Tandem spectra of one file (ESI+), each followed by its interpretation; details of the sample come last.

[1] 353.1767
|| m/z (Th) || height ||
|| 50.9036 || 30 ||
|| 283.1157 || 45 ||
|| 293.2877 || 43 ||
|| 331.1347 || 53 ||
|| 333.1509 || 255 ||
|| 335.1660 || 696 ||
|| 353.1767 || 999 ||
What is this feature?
Composition C20H22FN4O+; not identified further. A better scan would help confirm this. Confidence 0.91. RT = 6.5 min.
Peak assignments: m/z 335.1660 C20H20FN4+ loss of H2O | m/z 353.1767 precursor

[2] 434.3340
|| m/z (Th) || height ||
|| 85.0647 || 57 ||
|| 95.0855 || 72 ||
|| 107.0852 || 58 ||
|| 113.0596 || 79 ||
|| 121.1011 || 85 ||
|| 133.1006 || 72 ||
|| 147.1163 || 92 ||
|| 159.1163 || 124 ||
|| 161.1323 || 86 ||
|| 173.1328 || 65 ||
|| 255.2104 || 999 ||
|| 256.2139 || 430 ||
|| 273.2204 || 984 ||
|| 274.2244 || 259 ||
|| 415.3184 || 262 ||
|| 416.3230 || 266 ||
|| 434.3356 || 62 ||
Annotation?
C27H45O4+; most likely C27H44O4 as [M+H]+. No structure assigned. What was isolated is the M+1 isotope of that ion. Confidence 0.72. RT = 6.5 min

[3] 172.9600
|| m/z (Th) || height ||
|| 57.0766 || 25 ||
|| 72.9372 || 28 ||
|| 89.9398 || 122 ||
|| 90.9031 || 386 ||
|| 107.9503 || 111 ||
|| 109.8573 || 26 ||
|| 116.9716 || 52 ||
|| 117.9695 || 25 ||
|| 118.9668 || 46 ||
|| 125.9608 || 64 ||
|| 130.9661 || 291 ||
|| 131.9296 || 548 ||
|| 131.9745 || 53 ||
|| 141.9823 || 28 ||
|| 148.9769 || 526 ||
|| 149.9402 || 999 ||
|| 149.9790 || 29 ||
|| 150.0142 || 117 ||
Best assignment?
Reads as inorganic or metal-containing ion. Confidence 0.80. RT = 6.7 min

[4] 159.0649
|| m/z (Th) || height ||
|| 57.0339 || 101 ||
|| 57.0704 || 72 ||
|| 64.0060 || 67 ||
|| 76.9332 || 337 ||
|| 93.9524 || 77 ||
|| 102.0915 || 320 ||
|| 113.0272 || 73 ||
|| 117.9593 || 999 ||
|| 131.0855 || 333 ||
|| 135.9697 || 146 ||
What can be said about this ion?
Reads as inorganic or metal-containing ion. A better scan would help confirm this. Confidence 0.78. RT = 6.4 min

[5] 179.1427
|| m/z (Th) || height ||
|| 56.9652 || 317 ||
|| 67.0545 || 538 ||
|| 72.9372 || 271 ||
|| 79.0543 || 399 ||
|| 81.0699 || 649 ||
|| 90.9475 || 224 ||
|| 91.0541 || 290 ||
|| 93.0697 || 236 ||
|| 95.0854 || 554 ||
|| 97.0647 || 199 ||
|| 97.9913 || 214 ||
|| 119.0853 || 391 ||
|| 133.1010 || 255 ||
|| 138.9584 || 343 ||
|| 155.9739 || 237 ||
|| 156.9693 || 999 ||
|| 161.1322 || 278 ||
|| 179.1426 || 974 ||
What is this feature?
Composition C12H19O+; not identified further. Confidence 1.00. RT = 6.5 min.
Peak assignments: m/z 67.0545 C5H7+ | m/z 79.0543 C6H7+ | m/z 81.0699 C6H9+ loss of C6H10O | m/z 91.0541 C7H7+ loss of C5H12O | m/z 93.0697 C7H9+ loss of C5H10O | m/z 95.0854 C7H11+ loss of C5H8O | m/z 97.0647 C6H9O+ loss of C6H10 | m/z 119.0853 C9H11+ loss of C3H8O | m/z 133.1010 C10H13+ loss of C2H6O | m/z 161.1322 C12H17+ loss of H2O | m/z 179.1426 precursor

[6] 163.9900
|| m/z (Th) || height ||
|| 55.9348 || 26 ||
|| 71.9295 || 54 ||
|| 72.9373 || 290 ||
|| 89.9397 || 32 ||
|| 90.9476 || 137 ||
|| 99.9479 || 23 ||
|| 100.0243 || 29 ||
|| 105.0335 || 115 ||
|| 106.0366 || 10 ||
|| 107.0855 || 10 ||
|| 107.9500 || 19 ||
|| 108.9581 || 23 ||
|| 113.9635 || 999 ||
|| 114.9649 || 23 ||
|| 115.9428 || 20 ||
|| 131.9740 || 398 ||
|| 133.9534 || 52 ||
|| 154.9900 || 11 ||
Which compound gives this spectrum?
Reads as inorganic or metal-containing ion. Confidence 0.80. RT = 6.6 min

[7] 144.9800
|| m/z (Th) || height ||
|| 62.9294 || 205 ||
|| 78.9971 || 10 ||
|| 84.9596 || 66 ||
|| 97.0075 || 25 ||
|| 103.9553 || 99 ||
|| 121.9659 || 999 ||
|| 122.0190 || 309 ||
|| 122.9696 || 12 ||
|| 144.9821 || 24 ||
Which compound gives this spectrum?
Reads as inorganic or metal-containing ion. Confidence 0.80. RT = 6.5 min

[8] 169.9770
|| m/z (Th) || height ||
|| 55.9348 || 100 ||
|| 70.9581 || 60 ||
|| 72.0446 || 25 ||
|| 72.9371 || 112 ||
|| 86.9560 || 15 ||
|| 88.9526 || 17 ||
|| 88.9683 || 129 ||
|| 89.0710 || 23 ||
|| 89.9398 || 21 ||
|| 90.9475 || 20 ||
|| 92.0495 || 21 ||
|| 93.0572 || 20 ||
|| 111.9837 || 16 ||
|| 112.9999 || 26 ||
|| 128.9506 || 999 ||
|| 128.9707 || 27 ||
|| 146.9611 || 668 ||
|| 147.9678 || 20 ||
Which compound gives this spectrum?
Reads as inorganic or metal-containing ion. Confidence 0.80. RT = 6.6 min

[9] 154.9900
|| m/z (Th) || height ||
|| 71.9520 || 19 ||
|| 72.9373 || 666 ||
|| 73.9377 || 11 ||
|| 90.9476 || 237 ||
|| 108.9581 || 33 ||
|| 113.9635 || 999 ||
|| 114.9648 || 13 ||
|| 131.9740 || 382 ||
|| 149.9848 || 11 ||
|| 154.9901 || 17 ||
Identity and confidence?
Reads as inorganic or metal-containing ion. Confidence 0.80. RT = 6.7 min

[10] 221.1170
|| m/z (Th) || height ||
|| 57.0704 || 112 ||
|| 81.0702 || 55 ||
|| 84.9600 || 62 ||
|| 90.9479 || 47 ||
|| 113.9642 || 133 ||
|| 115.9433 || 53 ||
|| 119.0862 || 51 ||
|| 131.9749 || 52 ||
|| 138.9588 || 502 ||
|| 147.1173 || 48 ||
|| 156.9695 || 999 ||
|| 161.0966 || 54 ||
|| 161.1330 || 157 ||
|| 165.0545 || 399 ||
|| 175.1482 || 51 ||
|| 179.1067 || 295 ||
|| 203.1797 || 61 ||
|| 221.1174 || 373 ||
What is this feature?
Composition C13H17O3+; not identified further. Some main peaks are unassigned, so the spectrum may be mixed. RT = 6.4 min

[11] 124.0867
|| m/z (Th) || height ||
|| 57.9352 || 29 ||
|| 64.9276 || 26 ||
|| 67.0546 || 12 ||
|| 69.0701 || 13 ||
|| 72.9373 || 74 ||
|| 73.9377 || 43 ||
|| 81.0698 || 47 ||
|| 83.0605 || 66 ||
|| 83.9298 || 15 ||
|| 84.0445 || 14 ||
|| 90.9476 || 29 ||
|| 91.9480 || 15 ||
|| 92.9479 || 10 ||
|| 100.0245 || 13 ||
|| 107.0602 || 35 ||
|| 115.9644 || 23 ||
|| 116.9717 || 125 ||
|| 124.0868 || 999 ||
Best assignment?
Composition C6H10N3+; not identified further. RT = 6.5 min

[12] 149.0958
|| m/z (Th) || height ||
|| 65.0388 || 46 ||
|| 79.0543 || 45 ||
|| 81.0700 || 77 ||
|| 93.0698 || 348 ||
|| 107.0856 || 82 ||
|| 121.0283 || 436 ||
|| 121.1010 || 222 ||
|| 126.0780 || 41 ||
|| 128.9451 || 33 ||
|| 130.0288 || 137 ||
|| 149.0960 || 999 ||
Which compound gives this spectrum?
Composition C10H13O+; not identified further. Confidence 1.00. RT = 6.7 min.
Peak assignments: m/z 65.0388 C5H5+ loss of C5H8O | m/z 79.0543 C6H7+ loss of C4H6O | m/z 81.0700 C6H9+ loss of C4H4O | m/z 93.0698 C7H9+ loss of C3H4O | m/z 107.0856 C8H11+ loss of C2H2O | m/z 121.1010 C9H13+ loss of CO | m/z 149.0960 precursor

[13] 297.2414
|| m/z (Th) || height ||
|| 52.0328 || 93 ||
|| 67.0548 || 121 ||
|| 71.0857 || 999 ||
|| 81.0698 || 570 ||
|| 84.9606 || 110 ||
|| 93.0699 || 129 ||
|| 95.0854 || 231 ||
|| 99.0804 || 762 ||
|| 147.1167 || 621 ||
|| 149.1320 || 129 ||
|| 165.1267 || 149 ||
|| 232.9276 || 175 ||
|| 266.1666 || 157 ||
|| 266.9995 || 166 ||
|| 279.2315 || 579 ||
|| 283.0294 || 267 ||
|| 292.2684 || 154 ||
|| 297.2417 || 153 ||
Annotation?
Tentatively the lipid FA 18:2;O (C18H32O3, [M+H]+). Confidence 0.65. RT = 6.8 min.
Peak assignments: m/z 67.0548 C5H7+ | m/z 71.0857 C5H11+ | m/z 81.0698 C6H9+ | m/z 93.0699 C7H9+ | m/z 95.0854 C7H11+ | m/z 99.0804 C6H11O+ | m/z 147.1167 C11H15+ | m/z 149.1320 C11H17+ | m/z 165.1267 C11H17O+ | m/z 279.2315 C18H31O2+ loss of H2O | m/z 297.2417 precursor

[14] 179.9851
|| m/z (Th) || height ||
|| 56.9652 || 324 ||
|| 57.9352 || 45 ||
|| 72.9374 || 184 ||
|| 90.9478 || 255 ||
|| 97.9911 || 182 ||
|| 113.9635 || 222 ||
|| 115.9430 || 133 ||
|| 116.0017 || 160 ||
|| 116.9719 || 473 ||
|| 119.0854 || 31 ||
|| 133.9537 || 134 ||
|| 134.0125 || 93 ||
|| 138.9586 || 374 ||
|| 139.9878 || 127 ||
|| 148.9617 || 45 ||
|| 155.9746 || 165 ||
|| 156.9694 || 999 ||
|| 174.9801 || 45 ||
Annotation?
Likely iron adduct ion: FeC5H6N3O+. Confidence 0.94. RT = 6.4 min

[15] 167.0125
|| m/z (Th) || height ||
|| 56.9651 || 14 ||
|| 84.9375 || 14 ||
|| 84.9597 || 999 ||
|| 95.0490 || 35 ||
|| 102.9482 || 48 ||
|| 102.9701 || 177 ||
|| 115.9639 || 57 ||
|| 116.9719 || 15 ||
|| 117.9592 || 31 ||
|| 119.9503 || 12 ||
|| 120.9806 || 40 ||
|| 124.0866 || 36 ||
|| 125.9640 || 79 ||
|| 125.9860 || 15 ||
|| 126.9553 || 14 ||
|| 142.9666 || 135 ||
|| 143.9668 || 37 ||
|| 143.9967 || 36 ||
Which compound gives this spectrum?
Reads as inorganic or metal-containing ion. Confidence 0.80. RT = 6.6 min

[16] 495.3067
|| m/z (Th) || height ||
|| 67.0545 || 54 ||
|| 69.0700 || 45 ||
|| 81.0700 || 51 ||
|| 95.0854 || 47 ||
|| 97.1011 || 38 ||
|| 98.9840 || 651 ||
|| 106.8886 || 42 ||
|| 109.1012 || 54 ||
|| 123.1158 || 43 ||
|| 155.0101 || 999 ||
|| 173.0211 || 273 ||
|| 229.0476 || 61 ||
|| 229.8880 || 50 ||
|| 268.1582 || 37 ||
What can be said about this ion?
C24H48O8P+; most likely C24H47O8P as [M+H]+. No structure assigned. Class: Glycerophospholipids. Confidence 0.99. RT = 6.8 min.
Peak assignments: m/z 67.0545 C5H7+ | m/z 69.0700 C5H9+ | m/z 81.0700 C6H9+ | m/z 95.0854 C7H11+ | m/z 98.9840 H4O4P+ | m/z 109.1012 C8H13+ | m/z 123.1158 C9H15+ | m/z 155.0101 C3H8O5P+ | m/z 173.0211 C3H10O6P+ | m/z 229.0476 C6H14O7P+

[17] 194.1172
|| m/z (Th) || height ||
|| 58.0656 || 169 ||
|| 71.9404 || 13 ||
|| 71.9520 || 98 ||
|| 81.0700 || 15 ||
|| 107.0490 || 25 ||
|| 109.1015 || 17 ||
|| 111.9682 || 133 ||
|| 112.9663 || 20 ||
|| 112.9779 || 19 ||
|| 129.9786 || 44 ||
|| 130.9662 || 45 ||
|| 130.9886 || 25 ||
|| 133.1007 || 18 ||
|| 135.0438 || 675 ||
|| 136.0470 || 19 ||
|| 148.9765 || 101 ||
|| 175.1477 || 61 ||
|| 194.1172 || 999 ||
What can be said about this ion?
Tentatively (4-carboxyphenyl)methyl-trimethylazanium, C[N+](C)(C)Cc1ccc(C(=O)O)cc1 (C11H16NO2, [M]+). Confidence 0.52. RT = 6.4 min.
Peak assignments: m/z 58.0656 C3H8N+ | m/z 135.0438 C8H7O2+ loss of C3H9N | m/z 194.1172 precursor
Chance of each structure for C11H16NO2 [M]+: (4-carboxyphenyl)methyl-trimethylazanium, C[N+](C)(C)Cc1ccc(C(=O)O)cc1: 0.52 | not listed: 0.48

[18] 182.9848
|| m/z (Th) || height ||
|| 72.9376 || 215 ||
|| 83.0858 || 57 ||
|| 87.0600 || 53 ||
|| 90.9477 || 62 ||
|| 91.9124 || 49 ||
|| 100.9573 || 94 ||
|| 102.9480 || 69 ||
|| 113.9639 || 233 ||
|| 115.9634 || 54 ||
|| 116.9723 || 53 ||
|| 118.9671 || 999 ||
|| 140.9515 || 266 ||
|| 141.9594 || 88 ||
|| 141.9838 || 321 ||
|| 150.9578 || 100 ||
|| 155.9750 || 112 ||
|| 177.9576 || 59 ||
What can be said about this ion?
Reads as inorganic or metal-containing ion. Confidence 0.80. RT = 6.7 min

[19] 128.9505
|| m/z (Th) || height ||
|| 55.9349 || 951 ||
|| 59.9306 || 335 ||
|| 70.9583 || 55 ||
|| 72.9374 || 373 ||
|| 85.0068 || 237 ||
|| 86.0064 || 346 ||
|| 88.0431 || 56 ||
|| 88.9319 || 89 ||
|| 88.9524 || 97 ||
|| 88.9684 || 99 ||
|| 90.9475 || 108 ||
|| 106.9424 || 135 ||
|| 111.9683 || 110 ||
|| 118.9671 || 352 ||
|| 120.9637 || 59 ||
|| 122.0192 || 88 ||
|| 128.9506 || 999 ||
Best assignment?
Reads as inorganic or metal-containing ion. Confidence 0.80. RT = 6.7 min

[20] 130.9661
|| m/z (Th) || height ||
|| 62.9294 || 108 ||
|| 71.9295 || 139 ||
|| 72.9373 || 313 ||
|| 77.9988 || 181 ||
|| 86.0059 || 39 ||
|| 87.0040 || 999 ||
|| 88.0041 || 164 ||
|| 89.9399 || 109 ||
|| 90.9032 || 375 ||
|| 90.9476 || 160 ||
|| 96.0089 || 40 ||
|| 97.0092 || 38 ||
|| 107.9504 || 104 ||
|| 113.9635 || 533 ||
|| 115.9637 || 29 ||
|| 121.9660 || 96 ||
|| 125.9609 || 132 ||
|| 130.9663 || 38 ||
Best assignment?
Reads as inorganic or metal-containing ion. Confidence 0.80. RT = 6.6 min

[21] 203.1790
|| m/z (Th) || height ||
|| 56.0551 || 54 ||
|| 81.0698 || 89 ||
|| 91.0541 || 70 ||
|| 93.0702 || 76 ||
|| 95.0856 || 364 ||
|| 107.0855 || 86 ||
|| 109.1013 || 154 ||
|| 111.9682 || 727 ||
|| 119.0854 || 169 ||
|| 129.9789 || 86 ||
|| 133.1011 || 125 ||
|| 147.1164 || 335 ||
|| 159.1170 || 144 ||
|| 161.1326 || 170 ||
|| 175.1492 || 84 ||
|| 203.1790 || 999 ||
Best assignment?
Composition C15H23+; not identified further. Confidence 1.00. RT = 6.3 min.
Peak assignments: m/z 81.0698 C6H9+ | m/z 91.0541 C7H7+ | m/z 93.0702 C7H9+ | m/z 95.0856 C7H11+ | m/z 107.0855 C8H11+ loss of C7H12 | m/z 109.1013 C8H13+ loss of C7H10 | m/z 119.0854 C9H11+ loss of C6H12 | m/z 133.1011 C10H13+ loss of C5H10 | m/z 147.1164 C11H15+ loss of C4H8 | m/z 159.1170 C12H15+ loss of C3H8 | m/z 161.1326 C12H17+ loss of C3H6 | m/z 203.1790 precursor

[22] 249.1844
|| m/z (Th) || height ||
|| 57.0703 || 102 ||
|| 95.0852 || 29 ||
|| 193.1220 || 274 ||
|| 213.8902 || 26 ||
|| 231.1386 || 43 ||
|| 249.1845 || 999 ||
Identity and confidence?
C16H25O2+; most likely C16H24O2 as [M+H]+. No structure assigned. Confidence 0.90. RT = 6.3 min.
Peak assignments: m/z 57.0703 C4H9+ | m/z 95.0852 C7H11+ | m/z 193.1220 C12H17O2+ loss of C4H8 | m/z 249.1845 precursor
Chance of each structure for C16H24O2 [M+H]+: 3',5'-Bis(tert-butyl)-4'-hydroxyacetophenone, CC(=O)c1cc(C(C)(C)C)c(O)c(C(C)(C)C)c1: 0.46 | 4-tert-butyl-3-methoxy-2-(3-methylbut-2-enyl)phenol, COc1c(C(C)(C)C)ccc(O)c1CC=C(C)C: 0.06 | butyl 4-(2,2-dimethylpropyl)benzoate, CCCCOC(=O)c1ccc(CC(C)(C)C)cc1: 0.05 | not listed: 0.43

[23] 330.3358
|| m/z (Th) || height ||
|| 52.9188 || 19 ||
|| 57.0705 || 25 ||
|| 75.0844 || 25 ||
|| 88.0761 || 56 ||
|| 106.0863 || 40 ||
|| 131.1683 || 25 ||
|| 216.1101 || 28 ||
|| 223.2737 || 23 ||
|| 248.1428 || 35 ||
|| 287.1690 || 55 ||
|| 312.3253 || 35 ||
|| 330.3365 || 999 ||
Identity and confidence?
C20H44NO2+; most likely C20H43NO2 as [M+H]+. No structure assigned. RT = 6.4 min

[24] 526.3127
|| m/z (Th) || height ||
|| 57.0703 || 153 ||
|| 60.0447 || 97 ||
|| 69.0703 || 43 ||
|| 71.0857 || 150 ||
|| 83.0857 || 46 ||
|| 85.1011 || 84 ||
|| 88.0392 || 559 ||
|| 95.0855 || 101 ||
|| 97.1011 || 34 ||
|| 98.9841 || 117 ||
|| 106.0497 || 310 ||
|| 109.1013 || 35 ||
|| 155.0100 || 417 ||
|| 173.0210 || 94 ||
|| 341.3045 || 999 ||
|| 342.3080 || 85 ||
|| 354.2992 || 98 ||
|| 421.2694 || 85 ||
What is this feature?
Tentatively the lipid LPS 18:0 (C24H48NO9P, [M+H]+). Confidence 0.69. RT = 6.8 min.
Peak assignments: m/z 57.0703 C4H9+ | m/z 60.0447 C2H6NO+ | m/z 69.0703 C5H9+ | m/z 71.0857 C5H11+ | m/z 83.0857 C6H11+ | m/z 85.1011 C6H13+ | m/z 88.0392 C3H6NO2+ | m/z 95.0855 C7H11+ | m/z 98.9841 H4O4P+ | m/z 106.0497 C3H8NO3+ | m/z 155.0100 C3H8O5P+ | m/z 173.0210 C3H10O6P+ | m/z 341.3045 C21H41O3+ | m/z 354.2992 C21H40NO3+ | m/z 421.2694 C21H42O6P+

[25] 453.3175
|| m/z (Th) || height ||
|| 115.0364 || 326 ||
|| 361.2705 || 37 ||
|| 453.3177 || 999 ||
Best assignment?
C24H46NaO6+; most likely C24H46O6 as [M+Na]+. No structure assigned. Confidence 0.99. RT = 6.6 min.
Peak assignments: m/z 115.0364 C3H8NaO3+ | m/z 361.2705 C21H38NaO3+ loss of C3H8O3 | m/z 453.3177 precursor

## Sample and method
Sample origin: Mus musculus
Acquired on: Q Exactive
Extract: methanol-water (1:1)
Time: necropsy
Method: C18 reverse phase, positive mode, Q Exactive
Strain: C57BL/6N
Treatment: MV
Latitude and longitude as deposited: 42.06 N, 87.67 W
Sleep: ad libitum
Material: stool
Data set: ONR Primary - Stool
